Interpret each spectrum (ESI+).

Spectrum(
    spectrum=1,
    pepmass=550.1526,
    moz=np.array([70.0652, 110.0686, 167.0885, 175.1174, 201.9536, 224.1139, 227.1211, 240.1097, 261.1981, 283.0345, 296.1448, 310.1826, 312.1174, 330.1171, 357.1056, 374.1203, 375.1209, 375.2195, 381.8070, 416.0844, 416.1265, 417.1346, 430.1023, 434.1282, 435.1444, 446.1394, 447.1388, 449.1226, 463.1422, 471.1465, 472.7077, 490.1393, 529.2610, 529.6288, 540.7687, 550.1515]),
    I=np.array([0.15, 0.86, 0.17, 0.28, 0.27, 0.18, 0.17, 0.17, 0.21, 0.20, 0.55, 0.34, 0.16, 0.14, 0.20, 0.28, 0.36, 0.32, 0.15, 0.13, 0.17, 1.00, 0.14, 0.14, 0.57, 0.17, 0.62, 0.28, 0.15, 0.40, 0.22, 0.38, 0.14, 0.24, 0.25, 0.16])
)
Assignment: Neutral losses: C6H8O6 to 374.1203. Small ions: 70.0652 C4H8N+. Possible markers: 70.0652 (proline immonium). No formula scored well. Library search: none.

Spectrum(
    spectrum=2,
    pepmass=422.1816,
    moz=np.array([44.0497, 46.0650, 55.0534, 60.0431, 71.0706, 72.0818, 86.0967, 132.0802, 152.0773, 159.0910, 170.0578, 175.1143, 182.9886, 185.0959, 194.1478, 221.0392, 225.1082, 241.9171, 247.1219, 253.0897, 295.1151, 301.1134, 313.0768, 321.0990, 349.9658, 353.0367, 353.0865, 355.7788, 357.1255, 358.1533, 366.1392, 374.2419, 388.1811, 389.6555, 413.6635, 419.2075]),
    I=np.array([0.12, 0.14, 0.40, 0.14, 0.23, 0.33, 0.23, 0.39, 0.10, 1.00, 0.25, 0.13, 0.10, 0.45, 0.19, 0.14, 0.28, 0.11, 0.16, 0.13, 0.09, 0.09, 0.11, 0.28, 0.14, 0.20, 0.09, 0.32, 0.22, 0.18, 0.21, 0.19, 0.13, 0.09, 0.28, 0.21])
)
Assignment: Small ions: 159.0910 C10H11N2+, 132.0802 C9H10N+, 86.0967 C5H12N+, 72.0818 C4H10N+, 60.0431 C2H6NO+, 55.0534 C4H7+, 46.0650 C2H8N+, 44.0497 C2H6N+. Possible markers: 159.0910 (tryptophan immonium), 86.0967 (leucine or isoleucine immonium). No formula scored well. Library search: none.

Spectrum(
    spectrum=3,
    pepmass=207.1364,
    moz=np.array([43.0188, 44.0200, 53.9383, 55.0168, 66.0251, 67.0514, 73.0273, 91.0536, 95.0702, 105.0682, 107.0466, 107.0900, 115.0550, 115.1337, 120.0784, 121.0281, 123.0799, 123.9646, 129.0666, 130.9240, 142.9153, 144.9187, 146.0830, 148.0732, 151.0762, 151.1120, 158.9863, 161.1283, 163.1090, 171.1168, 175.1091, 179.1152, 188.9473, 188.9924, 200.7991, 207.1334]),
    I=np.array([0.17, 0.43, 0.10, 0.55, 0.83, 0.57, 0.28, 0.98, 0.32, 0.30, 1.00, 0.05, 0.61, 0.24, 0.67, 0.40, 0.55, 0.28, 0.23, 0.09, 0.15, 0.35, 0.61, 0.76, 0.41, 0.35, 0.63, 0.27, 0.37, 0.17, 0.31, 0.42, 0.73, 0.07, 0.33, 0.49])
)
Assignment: Tentative composition C13H19O2+. This spectrum alone may not be enough to confirm it. Some main peaks are unassigned, so the spectrum may be mixed.

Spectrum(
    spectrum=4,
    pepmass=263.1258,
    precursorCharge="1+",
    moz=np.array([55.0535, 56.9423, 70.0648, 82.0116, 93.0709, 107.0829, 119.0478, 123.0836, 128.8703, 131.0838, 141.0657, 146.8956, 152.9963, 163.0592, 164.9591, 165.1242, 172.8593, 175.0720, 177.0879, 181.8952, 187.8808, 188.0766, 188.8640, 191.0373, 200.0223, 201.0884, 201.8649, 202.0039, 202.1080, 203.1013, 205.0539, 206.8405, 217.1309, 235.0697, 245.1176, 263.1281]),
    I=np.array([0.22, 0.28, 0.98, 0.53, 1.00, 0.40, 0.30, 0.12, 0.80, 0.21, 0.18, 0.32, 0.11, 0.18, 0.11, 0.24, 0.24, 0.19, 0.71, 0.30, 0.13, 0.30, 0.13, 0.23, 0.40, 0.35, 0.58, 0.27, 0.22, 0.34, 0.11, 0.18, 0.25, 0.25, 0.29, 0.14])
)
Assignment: Neutral losses: C5H8O4 to 131.0838. Small ions: 93.0709 C7H9+, 70.0648 C4H8N+, 55.0535 C4H7+. Possible markers: 70.0648 (proline immonium). No formula scored well. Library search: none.

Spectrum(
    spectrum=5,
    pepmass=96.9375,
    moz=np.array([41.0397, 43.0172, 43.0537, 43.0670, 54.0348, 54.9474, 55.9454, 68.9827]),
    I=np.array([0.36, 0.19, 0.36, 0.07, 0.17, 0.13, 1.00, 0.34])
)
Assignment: No formula scored well. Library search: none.

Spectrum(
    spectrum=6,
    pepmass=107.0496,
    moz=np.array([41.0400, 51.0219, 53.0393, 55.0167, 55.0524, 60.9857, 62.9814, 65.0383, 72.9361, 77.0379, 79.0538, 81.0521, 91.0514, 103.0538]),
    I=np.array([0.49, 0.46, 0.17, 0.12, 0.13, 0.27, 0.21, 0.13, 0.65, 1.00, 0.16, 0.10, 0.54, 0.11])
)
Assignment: Tentative composition C7H7O+. This spectrum alone may not be enough to confirm it.

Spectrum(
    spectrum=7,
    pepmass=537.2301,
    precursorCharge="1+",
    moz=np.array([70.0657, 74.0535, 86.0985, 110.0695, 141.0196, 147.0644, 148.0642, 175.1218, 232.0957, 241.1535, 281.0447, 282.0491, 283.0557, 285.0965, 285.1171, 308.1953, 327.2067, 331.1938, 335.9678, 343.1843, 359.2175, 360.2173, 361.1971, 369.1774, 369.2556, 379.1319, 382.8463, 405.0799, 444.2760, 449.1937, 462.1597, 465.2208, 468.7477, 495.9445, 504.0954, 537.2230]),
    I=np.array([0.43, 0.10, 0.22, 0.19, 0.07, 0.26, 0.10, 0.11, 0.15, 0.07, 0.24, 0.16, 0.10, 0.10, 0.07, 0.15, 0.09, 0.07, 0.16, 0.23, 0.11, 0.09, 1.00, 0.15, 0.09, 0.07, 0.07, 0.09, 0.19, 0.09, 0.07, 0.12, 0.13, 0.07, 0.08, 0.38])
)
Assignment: Neutral losses: C6H8O6 to 361.1971. Small ions: 70.0657 C4H8N+. Possible markers: 70.0657 (proline immonium). No formula scored well. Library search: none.

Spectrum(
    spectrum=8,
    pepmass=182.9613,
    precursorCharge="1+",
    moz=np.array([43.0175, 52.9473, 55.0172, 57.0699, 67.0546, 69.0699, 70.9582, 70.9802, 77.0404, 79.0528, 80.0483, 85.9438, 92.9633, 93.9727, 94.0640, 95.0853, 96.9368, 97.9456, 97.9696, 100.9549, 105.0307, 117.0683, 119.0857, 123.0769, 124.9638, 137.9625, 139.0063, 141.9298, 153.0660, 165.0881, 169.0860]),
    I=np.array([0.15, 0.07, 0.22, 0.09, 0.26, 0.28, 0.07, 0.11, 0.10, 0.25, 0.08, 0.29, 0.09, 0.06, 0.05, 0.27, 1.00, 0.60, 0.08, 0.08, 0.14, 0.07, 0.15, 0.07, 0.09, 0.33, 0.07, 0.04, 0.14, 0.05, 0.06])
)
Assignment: No formula scored well. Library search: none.

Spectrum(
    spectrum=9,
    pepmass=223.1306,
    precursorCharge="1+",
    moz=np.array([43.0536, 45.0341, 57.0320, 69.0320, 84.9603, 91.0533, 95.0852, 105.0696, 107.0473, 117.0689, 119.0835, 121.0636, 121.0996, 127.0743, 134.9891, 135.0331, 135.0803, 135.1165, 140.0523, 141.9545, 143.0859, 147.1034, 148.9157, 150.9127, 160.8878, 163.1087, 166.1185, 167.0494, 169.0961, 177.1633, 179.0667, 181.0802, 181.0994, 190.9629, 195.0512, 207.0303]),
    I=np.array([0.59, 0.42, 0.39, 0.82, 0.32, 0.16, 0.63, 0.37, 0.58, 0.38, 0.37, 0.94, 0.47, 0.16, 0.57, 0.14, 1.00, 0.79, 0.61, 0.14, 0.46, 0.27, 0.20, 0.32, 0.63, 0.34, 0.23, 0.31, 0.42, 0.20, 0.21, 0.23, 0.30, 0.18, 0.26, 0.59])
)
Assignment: Tentative composition C11H20NaO3+.
Annotated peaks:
  m/z 43.0536 C3H7+ loss of C8H13NaO3
  m/z 45.0341 C2H5O+ loss of C9H15NaO2
  m/z 69.0320 C2H6NaO+ loss of C9H14O2
  m/z 91.0533 C7H7+ loss of C4H13NaO3
  m/z 95.0852 C7H11+ loss of C4H9NaO3
  m/z 105.0696 C8H9+ loss of C3H11NaO3
  m/z 107.0473 C5H8NaO+ loss of C6H12O2
  m/z 117.0689 C9H9+ loss of C2H11NaO3
  m/z 121.0636 C8H9O+ loss of C3H11NaO2
  m/z 127.0743 C7H11O2+ loss of C4H9NaO
  m/z 135.0803 C9H11O+ loss of C2H9NaO2
  m/z 135.1165 C10H15+ loss of CH5NaO3
  m/z 163.1087 C9H16NaO+ loss of C2H4O2
  m/z 179.0667 C8H12NaO3+ loss of C3H8

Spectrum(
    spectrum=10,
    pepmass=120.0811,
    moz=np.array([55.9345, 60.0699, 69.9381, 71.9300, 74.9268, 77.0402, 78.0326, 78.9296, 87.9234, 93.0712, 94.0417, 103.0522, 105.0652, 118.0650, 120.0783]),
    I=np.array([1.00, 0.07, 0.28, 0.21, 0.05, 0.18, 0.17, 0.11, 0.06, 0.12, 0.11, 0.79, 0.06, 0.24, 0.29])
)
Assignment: Tentative composition C8H10N+. Some main peaks are unassigned, so the spectrum may be mixed.

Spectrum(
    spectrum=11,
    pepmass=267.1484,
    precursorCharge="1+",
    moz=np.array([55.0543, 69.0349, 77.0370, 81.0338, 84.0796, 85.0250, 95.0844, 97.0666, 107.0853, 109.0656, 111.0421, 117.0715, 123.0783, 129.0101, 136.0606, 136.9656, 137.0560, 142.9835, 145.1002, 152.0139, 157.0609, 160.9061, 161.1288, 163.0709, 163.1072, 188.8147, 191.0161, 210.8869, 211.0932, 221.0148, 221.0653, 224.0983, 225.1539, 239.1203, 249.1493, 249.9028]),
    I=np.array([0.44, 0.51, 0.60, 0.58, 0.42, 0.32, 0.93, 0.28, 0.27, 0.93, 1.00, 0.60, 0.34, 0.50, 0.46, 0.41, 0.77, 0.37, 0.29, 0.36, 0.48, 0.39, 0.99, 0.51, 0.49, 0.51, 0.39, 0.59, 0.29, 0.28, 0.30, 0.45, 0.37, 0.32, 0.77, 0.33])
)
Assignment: Small ions: 163.1072 C6H15N2O3+, 109.0656 C7H9O+, 107.0853 C8H11+, 84.0796 C5H10N+, 55.0543 C4H7+. Possible markers: 84.0796 (lysine or pipecolate immonium). No formula scored well. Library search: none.

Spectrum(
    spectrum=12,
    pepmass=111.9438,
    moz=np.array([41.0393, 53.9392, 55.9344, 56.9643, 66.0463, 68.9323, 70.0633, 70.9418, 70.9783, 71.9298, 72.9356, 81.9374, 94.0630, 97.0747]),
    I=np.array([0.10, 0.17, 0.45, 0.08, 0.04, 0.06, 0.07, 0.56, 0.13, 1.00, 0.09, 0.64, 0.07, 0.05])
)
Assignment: Reads as inorganic or metal-containing ion.

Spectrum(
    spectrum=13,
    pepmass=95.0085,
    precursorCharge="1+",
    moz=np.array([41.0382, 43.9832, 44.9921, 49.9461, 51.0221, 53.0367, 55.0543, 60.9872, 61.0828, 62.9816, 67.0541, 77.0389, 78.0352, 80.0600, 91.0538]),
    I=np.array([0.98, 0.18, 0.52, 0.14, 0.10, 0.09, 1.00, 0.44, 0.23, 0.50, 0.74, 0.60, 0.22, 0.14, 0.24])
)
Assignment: Neutral losses: CH4O to 62.9816. No formula scored well. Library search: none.

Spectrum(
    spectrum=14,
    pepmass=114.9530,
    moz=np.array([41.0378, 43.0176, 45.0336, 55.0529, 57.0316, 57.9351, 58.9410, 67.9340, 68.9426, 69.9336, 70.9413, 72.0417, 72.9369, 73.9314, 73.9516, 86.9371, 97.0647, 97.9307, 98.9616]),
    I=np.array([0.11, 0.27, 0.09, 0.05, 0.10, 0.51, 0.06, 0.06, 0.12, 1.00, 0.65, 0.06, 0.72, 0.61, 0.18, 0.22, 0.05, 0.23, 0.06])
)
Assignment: Reads as inorganic or metal-containing ion.

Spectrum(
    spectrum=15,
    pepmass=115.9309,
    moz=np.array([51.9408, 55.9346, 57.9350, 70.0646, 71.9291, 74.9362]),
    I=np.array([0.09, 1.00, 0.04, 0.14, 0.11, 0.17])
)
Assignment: Reads as inorganic or metal-containing ion.

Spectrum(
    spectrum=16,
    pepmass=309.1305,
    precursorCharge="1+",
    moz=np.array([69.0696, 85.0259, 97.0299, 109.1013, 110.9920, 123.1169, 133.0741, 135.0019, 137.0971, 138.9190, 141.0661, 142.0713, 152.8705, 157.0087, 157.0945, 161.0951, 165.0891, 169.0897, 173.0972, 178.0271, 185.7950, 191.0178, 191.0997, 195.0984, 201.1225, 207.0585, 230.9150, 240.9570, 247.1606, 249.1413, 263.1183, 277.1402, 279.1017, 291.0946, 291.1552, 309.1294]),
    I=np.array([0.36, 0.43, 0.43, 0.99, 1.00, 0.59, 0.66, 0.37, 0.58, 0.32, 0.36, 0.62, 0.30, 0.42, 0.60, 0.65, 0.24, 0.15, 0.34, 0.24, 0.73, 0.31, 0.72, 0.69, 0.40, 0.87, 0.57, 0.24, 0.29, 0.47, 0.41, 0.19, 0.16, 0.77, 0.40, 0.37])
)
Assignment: Small ions: 137.0971 C9H13O+, 123.1169 C9H15+, 109.1013 C8H13+, 69.0696 C5H9+. No formula scored well. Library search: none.

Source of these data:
Sample origin: Homo sapiens
Instrument: 6545 Q-TOF LC/MS
Data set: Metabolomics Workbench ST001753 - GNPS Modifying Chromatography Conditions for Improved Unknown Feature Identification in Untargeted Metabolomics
